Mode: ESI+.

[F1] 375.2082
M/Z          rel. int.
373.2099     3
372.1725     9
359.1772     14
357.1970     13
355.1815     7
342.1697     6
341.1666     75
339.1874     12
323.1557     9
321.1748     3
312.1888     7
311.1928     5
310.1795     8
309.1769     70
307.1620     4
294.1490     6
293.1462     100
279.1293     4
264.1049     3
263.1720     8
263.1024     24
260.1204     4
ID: Candidate ion formulas, none certain: C21H28FN2O3+, score 0.49. Retention 0.9 min.

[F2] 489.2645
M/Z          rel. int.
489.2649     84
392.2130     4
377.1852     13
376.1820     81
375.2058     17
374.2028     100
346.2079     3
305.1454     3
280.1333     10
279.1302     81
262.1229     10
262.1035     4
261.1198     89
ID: Candidate ion formulas, none certain: C23H41N2O7S+, score 0.22. Retention 2.1 min.

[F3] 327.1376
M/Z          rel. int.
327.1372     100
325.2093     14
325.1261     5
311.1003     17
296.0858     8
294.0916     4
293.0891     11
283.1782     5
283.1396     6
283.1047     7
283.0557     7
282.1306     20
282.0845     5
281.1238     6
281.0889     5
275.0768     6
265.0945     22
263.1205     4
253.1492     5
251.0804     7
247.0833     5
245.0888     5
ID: Neutral losses: CH2O2 + H2O to 263.1205. Retention 3.4 min.

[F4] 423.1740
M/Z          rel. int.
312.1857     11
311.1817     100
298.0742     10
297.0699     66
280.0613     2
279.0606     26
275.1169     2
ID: Candidate ion formulas, none certain: C24H24FN2O4+, score 0.12. Retention 5.2 min.

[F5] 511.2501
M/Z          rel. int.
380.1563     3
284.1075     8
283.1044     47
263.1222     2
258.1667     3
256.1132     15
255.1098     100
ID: Candidate ion formulas, none certain: C25H39N2O7S+, score 0.09. Retention 3.8 min.

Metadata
Sample origin: Streptomyces sp. S29 and Botrytis cinerea
MS platform: Bruker maXis II
Preparation in this study: Sec-butanol extracts of ISP2 cultures, desferrioxamine-rich fractions, LC-MS on a Bruker maXis II.
Run details: treatment: co-culture with Botrytis cinerea; medium: ISP2
Data set: Lupine rhizosphere culture collection - Streptomyces sp. S29 coculture dataset
